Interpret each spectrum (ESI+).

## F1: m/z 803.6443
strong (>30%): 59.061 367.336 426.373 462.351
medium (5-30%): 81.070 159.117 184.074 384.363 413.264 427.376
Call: Low-mass fragments fit 159.117 C12H15+, 81.070 C6H9+, 59.061 C2H7N2+. Elutes at 10.1 min.

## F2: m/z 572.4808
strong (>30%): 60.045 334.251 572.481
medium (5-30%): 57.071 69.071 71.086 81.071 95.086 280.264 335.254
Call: Low-mass fragments fit 95.086 C7H11+, 81.071 C6H9+, 71.086 C5H11+, 69.071 C5H9+, 60.045 C2H6NO+, 57.071 C4H9+. Ranked ion formulas (unconfirmed): C33H67NO4P+ 0.11. Elutes at 10.1 min.

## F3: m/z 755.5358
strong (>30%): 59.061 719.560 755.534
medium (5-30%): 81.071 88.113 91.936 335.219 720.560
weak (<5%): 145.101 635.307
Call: Ion formula probably C41H81KO7P+. This ion alone may not settle the call. Much of the strong signal is not assigned to this ion. Elutes at 10.1 min.

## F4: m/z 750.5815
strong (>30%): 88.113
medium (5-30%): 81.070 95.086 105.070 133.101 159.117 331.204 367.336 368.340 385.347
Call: Low-mass fragments fit 159.117 C12H15+, 133.101 C10H13+, 105.070 C8H9+, 95.086 C7H11+, 88.113 C5H14N+, 81.070 C6H9+. Ranked ion formulas (unconfirmed): C51H76NO3+ 0.10. Elutes at 10.2 min.

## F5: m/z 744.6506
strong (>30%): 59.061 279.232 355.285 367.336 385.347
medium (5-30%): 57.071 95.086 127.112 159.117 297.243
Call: Ion formula probably C47H86NO5+. (p = 0.53). Elutes at 10.2 min.
Annotated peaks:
- 57.071 = C4H9+
- 95.086 = C7H11+
- 127.112 = C8H15O+
- 159.117 = C12H15+
- 279.232 = C18H31O2+
- 297.243 = C18H33O3+
- 355.285 = C21H39O4+
- 367.336 = C27H43+
- 385.347 = C27H45O+

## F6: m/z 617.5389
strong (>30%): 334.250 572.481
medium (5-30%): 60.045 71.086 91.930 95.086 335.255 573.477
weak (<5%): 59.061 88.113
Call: Precursor loses C2H7N to 572.481. Low-mass fragments fit 95.086 C7H11+, 71.086 C5H11+, 60.045 C2H6NO+. Elutes at 10.2 min.

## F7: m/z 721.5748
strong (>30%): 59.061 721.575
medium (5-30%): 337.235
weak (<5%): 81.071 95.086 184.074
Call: Ion formula probably C47H77O5+. This ion alone may not settle the call. Elutes at 10.2 min.

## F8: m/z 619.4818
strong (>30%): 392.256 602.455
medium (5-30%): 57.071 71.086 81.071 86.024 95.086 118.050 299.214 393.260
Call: Precursor loses NH3 to 602.455. Low-mass fragments fit 118.050 C4H8NO3+, 95.086 C7H11+, 86.024 C3H4NO2+, 81.071 C6H9+, 71.086 C5H11+, 57.071 C4H9+. Ranked ion formulas (unconfirmed): C35H63N4O5+ 0.28. Elutes at 10.2 min.

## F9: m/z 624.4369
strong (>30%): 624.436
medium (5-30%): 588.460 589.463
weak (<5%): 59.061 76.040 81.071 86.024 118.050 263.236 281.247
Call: Ion formula probably C34H64ClNNaO5+. (p = 0.52). Elutes at 10.3 min.
Annotated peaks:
- 76.040 = C2H6NO2+
- 81.071 = C6H9+
- 86.024 = C3H4NO2+
- 118.050 = C4H8NO3+
- 588.460 = C34H63NNaO5+
- 624.436 = precursor

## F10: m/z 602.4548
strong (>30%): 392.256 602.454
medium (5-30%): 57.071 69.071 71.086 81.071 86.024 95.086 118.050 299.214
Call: Ranked ion formulas (unconfirmed): C33H65NO6P+ 0.54. Assuming C33H65NO6P+: assigned ions: 392.256 C19H39NO5P+, 118.050 C4H8NO3+, 95.086 C7H11+, 86.024 C3H4NO2+, 81.071 C6H9+, 71.086 C5H11+, 69.071 C5H9+, 57.071 C4H9+. Elutes at 10.3 min.

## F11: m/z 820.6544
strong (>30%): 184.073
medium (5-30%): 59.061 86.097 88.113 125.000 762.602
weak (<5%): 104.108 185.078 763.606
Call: Low-mass fragments fit 88.113 C5H14N+, 86.097 C5H12N+, 59.061 C2H7N2+. Elutes at 10.3 min.

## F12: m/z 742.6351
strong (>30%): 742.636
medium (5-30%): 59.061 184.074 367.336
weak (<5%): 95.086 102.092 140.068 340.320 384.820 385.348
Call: Low-mass fragments fit 102.092 C5H12NO+, 95.086 C7H11+, 59.061 C2H7N2+. Elutes at 10.3 min.

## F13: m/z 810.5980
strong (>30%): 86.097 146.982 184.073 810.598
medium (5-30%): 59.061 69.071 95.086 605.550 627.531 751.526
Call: The ion is C46H85NO8P+. Likely class: Glycerophospholipids. A better scan would help confirm this. (p = 0.95). Elutes at 10.3 min.
Annotated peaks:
- 69.071 = C5H9+
- 86.097 = C5H12N+
- 95.086 = C7H11+
- 184.073 = C5H15NO4P+
- 605.550 = C39H73O4+
- 751.526 = C43H76O8P+
- 810.598 = precursor

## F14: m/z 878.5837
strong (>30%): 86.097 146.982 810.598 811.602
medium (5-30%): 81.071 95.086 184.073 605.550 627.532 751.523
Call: Low-mass fragments fit 95.086 C7H11+, 86.097 C5H12N+, 81.071 C6H9+. Elutes at 10.3 min.

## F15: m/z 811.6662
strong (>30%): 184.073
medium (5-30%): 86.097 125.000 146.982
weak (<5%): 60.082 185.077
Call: Probably SM 42:3;O2, C47H91N2O6P, as [M+H]+. (p = 0.78). Elutes at 10.4 min.
Annotated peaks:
- 86.097 = C5H12N+
- 125.000 = C2H6O4P+
- 184.073 = C5H15NO4P+

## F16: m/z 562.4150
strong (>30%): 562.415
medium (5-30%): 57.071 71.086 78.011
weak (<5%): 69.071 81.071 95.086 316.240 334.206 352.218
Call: Low-mass fragments fit 95.086 C7H11+, 81.071 C6H9+, 71.086 C5H11+, 69.071 C5H9+, 57.071 C4H9+. Elutes at 10.4 min.

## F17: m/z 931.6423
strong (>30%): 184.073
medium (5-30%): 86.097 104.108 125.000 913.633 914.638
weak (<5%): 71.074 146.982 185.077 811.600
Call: Precursor loses H2O to 913.633. Low-mass fragments fit 104.108 C5H14NO+, 86.097 C5H12N+. Elutes at 10.4 min.

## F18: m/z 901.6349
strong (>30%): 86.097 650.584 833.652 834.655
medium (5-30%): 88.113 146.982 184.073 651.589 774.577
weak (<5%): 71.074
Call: Low-mass fragments fit 88.113 C5H14N+, 86.097 C5H12N+. Elutes at 10.4 min.

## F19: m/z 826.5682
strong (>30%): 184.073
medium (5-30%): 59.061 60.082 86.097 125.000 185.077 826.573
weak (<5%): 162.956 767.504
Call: Low-mass fragments fit 86.097 C5H12N+, 60.082 C3H10N+, 59.061 C2H7N2+. Elutes at 10.4 min.

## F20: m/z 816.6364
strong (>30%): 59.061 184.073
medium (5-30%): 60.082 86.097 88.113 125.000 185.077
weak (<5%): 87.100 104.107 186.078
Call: Probably PC 38:2, C46H88NO8P, as [M+H]+. What was isolated is the M+2 isotope of that ion. (p = 0.77). Elutes at 10.4 min.

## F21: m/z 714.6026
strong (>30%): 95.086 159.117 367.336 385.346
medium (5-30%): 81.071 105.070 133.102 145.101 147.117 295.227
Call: Likely formula C45H76O5 ([M+NH4]+, ion C45H80NO5+). Likely class: Steroids and steroid derivatives. (p = 0.81). Elutes at 10.5 min.
Annotated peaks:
- 81.071 = C6H9+
- 95.086 = C7H11+
- 105.070 = C8H9+
- 133.102 = C10H13+
- 145.101 = C11H13+
- 147.117 = C11H15+
- 159.117 = C12H15+
- 295.227 = C18H31O3+
- 367.336 = C27H43+
- 385.346 = C27H45O+

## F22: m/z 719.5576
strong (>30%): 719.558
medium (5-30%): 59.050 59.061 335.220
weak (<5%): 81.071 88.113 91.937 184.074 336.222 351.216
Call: Low-mass fragments fit 88.113 C5H14N+, 81.071 C6H9+, 59.061 C2H7N2+, 59.050 C3H7O+. Elutes at 10.5 min.

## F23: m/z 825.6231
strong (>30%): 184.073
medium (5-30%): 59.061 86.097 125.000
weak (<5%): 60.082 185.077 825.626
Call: Ion formula probably C47H87NO8P+. Elutes at 10.5 min.

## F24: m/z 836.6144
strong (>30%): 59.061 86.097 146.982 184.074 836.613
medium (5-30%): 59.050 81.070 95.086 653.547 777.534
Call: Ion formula probably C46H88NNaO8P+. Likely class: Glycerophospholipids. A better scan would help confirm this. (p = 0.85). Elutes at 10.5 min.
Annotated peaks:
- 59.050 = C3H7O+
- 81.070 = C6H9+
- 86.097 = C5H12N+
- 95.086 = C7H11+
- 146.982 = C2H5NaO4P+
- 836.613 = precursor

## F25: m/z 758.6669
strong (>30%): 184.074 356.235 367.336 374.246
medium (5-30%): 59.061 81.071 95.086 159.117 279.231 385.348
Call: Low-mass fragments fit 159.117 C12H15+, 95.086 C7H11+, 81.071 C6H9+, 59.061 C2H7N2+. Elutes at 10.5 min.

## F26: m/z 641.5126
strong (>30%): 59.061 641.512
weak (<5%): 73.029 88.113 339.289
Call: Ion formula probably C39H70NaO5+. Elutes at 10.5 min.

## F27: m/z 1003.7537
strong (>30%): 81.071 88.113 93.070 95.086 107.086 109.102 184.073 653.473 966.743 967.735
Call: Precursor loses 2 H2O to 967.735. Low-mass fragments fit 109.102 C8H13+, 107.086 C8H11+, 95.086 C7H11+, 93.070 C7H9+, 88.113 C5H14N+, 81.071 C6H9+. Elutes at 10.6 min.

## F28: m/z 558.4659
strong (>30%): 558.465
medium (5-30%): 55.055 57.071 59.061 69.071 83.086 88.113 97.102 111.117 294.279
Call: Low-mass fragments fit 111.117 C8H15+, 97.102 C7H13+, 88.113 C5H14N+, 83.086 C6H11+, 69.071 C5H9+, 59.061 C2H7N2+, 57.071 C4H9+, 55.055 C4H7+. Elutes at 10.6 min.

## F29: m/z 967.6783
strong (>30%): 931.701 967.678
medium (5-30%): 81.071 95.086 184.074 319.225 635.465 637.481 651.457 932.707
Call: Precursor loses HCl to 931.701. Low-mass fragments fit 95.086 C7H11+, 81.071 C6H9+. Elutes at 10.6 min.

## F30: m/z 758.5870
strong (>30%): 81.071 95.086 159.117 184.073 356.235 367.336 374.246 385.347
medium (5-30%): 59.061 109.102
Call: Low-mass fragments fit 159.117 C12H15+, 109.102 C8H13+, 95.086 C7H11+, 81.071 C6H9+, 59.061 C2H7N2+. Ranked ion formulas (unconfirmed): C46H80NO7+ 0.10. Elutes at 10.6 min.

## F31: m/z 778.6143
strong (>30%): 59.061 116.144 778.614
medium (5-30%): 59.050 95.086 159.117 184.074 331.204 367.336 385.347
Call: The ion is C44H85NNaO8+. Likely class: Sphingolipids. This ion alone may not settle the call. (p = 0.93). Elutes at 10.6 min.
Annotated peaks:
- 59.050 = C3H7O+
- 95.086 = C7H11+
- 116.144 = C7H18N+
- 159.117 = C12H15+
- 778.614 = precursor

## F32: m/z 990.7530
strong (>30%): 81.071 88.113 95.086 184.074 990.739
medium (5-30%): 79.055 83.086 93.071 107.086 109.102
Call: Low-mass fragments fit 109.102 C8H13+, 107.086 C8H11+, 95.086 C7H11+, 93.071 C7H9+, 88.113 C5H14N+, 83.086 C6H11+, 81.071 C6H9+, 79.055 C6H7+. Elutes at 10.6 min.

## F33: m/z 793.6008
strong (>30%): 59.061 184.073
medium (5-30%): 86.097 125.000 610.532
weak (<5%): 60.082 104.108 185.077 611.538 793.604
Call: Low-mass fragments fit 86.097 C5H12N+, 59.061 C2H7N2+. Elutes at 10.6 min.

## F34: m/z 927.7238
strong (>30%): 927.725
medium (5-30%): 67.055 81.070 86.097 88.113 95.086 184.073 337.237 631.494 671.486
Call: Low-mass fragments fit 95.086 C7H11+, 88.113 C5H14N+, 86.097 C5H12N+, 81.070 C6H9+, 67.055 C5H7+. Elutes at 10.6 min.

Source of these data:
Source: Homo sapiens
This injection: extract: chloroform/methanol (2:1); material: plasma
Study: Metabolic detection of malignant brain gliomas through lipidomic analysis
